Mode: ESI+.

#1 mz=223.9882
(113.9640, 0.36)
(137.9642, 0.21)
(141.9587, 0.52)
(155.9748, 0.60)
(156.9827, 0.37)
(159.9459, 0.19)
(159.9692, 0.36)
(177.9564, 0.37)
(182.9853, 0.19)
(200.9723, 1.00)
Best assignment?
Reads as inorganic or metal-containing ion. Observed at 18.1 min.

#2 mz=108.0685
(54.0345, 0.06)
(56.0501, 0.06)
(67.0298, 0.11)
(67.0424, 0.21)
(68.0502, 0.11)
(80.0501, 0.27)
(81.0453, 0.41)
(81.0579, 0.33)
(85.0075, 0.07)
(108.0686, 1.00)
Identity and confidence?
Losses from the precursor: HCN to 81.0579. Small ions: 81.0453 C4H5N2+, 80.0501 C5H6N+, 68.0502 C4H6N+, 67.0298 C3H3N2+, 54.0345 C3H4N+. Observed at 18.1 min.

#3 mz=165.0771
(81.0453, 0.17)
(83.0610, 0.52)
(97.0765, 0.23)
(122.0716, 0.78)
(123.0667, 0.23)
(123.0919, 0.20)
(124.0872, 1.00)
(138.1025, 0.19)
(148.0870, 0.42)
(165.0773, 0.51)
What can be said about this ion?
Likely formula C7H8N4O ([M+H]+, ion C7H9N4O+). Observed at 18.1 min.
Peak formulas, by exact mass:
  81.0453 = C4H5N2+
  83.0610 = C4H7N2+
  97.0765 = C5H9N2+
  122.0716 = C6H8N3+
  123.0667 = C5H7N4+
  165.0773 = precursor

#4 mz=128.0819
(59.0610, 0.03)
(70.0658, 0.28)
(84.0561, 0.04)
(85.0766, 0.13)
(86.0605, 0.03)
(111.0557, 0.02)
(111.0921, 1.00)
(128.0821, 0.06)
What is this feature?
Ion formula probably C5H10N3O+. Some main peaks are unassigned, so the spectrum may be mixed. Observed at 18.1 min.

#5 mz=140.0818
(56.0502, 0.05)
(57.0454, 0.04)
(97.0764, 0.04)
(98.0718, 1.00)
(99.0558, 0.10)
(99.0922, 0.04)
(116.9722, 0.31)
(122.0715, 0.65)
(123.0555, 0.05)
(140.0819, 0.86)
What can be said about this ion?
Likely formula C6H9N3O ([M+H]+, ion C6H10N3O+). Observed at 18.1 min.
Peak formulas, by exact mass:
  56.0502 = C3H6N+
  57.0454 = C2H5N2+
  97.0764 = C5H9N2+
  98.0718 = C4H8N3+
  99.0558 = C4H7N2O+
  122.0715 = C6H8N3+
  123.0555 = C6H7N2O+
  140.0819 = precursor

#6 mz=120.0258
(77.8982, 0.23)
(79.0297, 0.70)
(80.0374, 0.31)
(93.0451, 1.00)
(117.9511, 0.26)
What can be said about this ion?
Not annotated. Observed at 18.1 min.

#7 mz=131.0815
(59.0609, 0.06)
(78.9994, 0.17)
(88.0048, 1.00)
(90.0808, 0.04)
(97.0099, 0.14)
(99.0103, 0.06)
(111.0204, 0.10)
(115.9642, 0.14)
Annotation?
Ion formula probably C5H11N2O2+. This ion alone may not settle the call. Some main peaks are unassigned, so the spectrum may be mixed. Observed at 18.1 min.

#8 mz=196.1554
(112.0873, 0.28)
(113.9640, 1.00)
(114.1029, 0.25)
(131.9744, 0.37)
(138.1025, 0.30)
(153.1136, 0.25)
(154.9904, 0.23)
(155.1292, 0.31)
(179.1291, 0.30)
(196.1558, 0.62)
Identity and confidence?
Ion formula probably C9H18N5+. Observed at 18.1 min.
Peak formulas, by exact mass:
  112.0873 = C5H10N3+
  114.1029 = C5H12N3+
  138.1025 = C7H12N3+
  153.1136 = C7H13N4+
  155.1292 = C7H15N4+
  179.1291 = C9H15N4+
  196.1558 = precursor

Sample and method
Organism or sample type: Gossypium
Acquired on: Q Exactive
Preparation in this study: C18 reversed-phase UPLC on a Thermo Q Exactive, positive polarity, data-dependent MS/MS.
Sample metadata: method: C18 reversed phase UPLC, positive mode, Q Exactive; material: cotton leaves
Dataset: Massive Cotton pos gutcontent faeces
Accession: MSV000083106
